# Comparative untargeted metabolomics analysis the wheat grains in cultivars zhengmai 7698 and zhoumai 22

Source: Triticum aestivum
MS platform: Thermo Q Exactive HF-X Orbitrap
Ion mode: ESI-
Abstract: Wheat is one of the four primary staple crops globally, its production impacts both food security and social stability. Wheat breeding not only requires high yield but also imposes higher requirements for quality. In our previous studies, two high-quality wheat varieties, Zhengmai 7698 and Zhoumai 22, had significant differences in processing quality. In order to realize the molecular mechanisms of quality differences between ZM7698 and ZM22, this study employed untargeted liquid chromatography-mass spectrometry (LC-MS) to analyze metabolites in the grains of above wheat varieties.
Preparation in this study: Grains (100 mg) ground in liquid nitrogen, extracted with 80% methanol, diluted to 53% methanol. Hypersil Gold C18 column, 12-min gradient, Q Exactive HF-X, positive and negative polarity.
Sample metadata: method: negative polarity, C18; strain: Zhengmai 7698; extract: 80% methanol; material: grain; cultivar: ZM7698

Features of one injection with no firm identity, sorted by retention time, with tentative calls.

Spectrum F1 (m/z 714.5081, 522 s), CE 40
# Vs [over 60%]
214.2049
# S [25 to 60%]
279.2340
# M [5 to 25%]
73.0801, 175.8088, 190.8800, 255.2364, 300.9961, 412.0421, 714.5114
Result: Tentative composition C39H73NO8P-. Much of the strong signal is not assigned to this ion. The spectrum may be mixed.

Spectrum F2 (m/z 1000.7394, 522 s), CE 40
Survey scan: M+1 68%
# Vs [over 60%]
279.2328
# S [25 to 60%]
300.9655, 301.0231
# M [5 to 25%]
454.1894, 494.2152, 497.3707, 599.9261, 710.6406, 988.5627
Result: Tentative composition C59H103NO9P-. A better scan would help confirm this.

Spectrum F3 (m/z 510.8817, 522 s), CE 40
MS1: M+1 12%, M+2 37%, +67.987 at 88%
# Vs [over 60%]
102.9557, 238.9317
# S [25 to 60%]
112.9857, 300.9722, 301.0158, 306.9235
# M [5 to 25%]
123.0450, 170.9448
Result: Reads as inorganic or metal-containing ion. (p = 0.80)

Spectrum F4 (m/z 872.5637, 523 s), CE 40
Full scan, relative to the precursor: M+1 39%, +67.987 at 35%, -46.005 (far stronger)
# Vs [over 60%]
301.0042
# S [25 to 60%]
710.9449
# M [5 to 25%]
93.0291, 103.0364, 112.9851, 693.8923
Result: Tentative composition C44H84NNaO12P-. Another ion of the same compound would help confirm this.

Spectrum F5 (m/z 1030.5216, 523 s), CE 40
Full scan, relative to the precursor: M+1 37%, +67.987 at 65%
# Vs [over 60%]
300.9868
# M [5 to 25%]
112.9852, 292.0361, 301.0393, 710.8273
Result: Tentative composition C48H81NNaO21-. Another ion of the same compound would help confirm this. (p = 0.65).
Assigned peaks: 301.0393: C8H13O12-; 300.9868: C3H9O16-; 112.9852: C2H2NaO4-

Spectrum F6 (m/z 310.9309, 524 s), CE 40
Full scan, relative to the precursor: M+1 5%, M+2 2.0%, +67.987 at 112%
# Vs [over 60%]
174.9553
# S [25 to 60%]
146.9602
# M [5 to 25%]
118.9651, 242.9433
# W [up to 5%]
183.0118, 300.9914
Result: Reads as inorganic or metal-containing ion. (p = 0.80)

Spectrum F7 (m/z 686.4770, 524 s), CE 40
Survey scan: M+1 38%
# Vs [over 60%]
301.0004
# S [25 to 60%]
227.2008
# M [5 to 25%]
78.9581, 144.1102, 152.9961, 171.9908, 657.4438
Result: Tentative composition C37H69NO8P-. A better scan would help confirm this.

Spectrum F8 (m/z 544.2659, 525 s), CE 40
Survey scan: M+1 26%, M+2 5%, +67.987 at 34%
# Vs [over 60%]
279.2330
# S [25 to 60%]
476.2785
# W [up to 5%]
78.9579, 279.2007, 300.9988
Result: The ion is C24H44NNaO9P-. Another ion of the same compound would help confirm this.

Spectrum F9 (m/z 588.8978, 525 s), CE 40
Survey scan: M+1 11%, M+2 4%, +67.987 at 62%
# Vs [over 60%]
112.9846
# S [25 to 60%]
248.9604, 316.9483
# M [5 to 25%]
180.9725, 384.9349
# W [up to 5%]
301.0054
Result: Reads as inorganic or metal-containing ion. (p = 0.80)

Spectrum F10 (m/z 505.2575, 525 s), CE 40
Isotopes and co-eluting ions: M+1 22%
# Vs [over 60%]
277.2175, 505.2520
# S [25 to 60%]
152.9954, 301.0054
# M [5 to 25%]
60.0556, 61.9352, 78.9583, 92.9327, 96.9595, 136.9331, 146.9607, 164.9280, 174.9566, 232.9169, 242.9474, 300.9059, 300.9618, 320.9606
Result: The ion is C24H42O9P-.

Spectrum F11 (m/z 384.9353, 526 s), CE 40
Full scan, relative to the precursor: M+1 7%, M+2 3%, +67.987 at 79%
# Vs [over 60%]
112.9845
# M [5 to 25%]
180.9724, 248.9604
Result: Reads as salt cluster ion (C6O6F9Na2-). (p = 0.96)

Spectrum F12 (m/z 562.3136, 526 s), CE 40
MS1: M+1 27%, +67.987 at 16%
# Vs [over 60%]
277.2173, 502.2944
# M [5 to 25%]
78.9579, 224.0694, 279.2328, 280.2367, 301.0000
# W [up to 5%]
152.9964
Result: Tentative composition C27H49NO9P-. A better scan would help confirm this.

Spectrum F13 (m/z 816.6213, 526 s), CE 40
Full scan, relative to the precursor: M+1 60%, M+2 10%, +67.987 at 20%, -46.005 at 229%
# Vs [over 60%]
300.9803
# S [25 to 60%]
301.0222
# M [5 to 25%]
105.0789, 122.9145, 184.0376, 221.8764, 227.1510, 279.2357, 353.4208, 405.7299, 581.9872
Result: Tentative composition C45H86NO11-. Another ion of the same compound would help confirm this. Much of the strong signal is not assigned to this ion.

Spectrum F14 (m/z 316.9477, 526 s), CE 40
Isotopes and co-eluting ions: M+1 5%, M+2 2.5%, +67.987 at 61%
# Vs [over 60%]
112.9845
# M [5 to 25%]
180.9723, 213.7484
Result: Reads as salt cluster ion (C5HO6F6Na2-). (p = 0.95)

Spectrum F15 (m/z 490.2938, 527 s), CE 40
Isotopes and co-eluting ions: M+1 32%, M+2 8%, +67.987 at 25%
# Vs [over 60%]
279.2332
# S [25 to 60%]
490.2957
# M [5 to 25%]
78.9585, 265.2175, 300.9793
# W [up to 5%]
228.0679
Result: Tentative composition C24H45NO7P-. Another ion of the same compound would help confirm this.

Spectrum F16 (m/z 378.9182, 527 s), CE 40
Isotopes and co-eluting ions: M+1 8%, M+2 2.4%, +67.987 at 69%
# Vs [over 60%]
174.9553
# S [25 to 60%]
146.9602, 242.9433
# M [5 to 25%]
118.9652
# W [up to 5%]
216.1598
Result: Reads as inorganic or metal-containing ion. (p = 0.80)

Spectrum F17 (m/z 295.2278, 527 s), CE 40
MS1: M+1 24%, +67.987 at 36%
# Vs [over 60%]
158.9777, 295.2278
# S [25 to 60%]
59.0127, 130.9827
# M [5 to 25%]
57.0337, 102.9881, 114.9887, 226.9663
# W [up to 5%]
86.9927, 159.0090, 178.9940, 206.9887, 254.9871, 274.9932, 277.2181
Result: Formula: undetermined. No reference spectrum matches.

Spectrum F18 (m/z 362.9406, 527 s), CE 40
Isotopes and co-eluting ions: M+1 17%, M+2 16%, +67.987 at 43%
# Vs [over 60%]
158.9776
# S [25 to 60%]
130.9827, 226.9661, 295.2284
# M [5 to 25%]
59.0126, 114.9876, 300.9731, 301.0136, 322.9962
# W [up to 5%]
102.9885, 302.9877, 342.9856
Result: Reads as inorganic or metal-containing ion. (p = 0.80)

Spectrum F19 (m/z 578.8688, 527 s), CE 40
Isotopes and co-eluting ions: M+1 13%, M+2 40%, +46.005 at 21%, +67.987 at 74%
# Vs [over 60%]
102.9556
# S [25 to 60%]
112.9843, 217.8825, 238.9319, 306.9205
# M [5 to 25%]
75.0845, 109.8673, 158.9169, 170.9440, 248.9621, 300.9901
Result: Reads as inorganic or metal-containing ion. (p = 0.80)
